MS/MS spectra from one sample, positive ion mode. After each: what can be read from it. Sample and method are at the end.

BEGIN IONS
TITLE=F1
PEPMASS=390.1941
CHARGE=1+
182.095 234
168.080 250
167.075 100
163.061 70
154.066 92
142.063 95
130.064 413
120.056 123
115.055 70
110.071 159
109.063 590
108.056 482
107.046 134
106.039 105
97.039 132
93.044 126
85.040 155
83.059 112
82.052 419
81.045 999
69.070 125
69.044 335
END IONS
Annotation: Likely Roquefortine C, C=CC(C)(C)C12Cc3c(O)nc(Cc4c[nH]cn4)c(=O)n3C1Nc1ccccc12 (C22H23N5O2, [M+H]+). Retention time: 95 s.
Candidates for C22H23N5O2 [M+H]+, with the chance of each: Roquefortine C, C=CC(C)(C)C12Cc3c(O)nc(Cc4c[nH]cn4)c(=O)n3C1Nc1ccccc12, p=0.79; other, p=0.21
Assigned peaks: m/z 69.044 C3H5N2+; m/z 69.070 C5H9+ (*C(C)(C)C=C); m/z 81.045 C4H5N2+ (*Cc1c[nH]cn1); m/z 83.059 C4H7N2+ (*Cc1c[nH]cn1); m/z 85.040 C3H5N2O+; m/z 93.044 C5H5N2+; m/z 97.039 C4H5N2O+; m/z 106.039 C5H4N3+; m/z 108.056 C5H6N3+; m/z 109.063 C7H9O+; m/z 110.071 C5H8N3+; m/z 115.055 C9H7+; m/z 120.056 C6H6N3+; m/z 130.064 C9H8N+; m/z 142.063 C10H8N+; m/z 154.066 C11H8N+; m/z 163.061 C7H7N4O+; m/z 168.080 C12H10N+; m/z 182.095 C13H12N+

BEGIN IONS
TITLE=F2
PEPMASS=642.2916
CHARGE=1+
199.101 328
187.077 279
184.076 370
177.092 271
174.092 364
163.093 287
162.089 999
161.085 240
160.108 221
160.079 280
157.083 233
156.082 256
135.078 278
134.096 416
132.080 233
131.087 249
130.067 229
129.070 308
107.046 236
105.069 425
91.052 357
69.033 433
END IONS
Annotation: Low-mass fragments fit 132.080 C9H10N+, 129.070 C10H9+. Retention time: 104 s.

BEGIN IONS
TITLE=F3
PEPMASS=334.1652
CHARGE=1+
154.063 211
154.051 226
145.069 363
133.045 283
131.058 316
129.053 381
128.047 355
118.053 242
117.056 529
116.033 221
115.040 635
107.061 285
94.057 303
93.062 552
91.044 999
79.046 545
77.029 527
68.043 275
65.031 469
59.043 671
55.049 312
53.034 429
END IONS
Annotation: Ion formula probably C18H24NO5+. A better scan would help confirm this. Some main peaks are unassigned, so the spectrum may be mixed. Retention time: 102 s.

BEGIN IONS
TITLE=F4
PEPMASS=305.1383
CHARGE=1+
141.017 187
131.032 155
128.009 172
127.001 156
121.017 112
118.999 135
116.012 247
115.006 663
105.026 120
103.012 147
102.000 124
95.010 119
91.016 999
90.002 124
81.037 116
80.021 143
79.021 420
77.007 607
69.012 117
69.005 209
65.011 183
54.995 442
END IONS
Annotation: Ion formula probably C17H21O5+. A better scan would help confirm this. Some main peaks are unassigned, so the spectrum may be mixed. Retention time: 109 s.

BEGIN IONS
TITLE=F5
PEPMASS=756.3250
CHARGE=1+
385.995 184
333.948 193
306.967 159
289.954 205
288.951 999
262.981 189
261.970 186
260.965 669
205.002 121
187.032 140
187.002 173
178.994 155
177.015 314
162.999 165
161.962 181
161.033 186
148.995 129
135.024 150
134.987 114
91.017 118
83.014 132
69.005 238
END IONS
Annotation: Low-mass fragments fit 83.014 C4H3O2+. Retention time: 99 s.

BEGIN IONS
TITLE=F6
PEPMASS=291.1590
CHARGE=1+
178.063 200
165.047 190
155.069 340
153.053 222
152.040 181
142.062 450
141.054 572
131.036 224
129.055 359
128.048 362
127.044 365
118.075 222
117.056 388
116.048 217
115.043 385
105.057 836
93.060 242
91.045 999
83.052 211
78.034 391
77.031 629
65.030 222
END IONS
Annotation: Composition C17H23O4+; not identified further. A better scan would help confirm this. Some main peaks are unassigned, so the spectrum may be mixed. Retention time: 102 s.

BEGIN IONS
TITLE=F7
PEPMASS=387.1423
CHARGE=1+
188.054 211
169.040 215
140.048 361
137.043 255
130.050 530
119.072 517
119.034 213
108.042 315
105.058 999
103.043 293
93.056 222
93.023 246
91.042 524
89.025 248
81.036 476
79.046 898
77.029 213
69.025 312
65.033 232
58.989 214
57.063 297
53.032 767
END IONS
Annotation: Ion formula probably C19H24NaO7+. This ion alone may not settle the call. Some main peaks are unassigned, so the spectrum may be mixed. Retention time: 113 s.

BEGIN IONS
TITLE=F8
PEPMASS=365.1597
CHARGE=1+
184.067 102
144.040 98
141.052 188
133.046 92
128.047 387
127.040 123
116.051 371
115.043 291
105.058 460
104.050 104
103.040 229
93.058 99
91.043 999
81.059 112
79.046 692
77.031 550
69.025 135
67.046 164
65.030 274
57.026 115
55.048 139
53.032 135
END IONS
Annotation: Ion formula probably C19H25O7+. A better scan would help confirm this. Some main peaks are unassigned, so the spectrum may be mixed. Retention time: 113 s.

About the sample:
Sample origin: Antarctic bacteria
Acquired on: Agilent QTOF
Medium: ISP2
Project: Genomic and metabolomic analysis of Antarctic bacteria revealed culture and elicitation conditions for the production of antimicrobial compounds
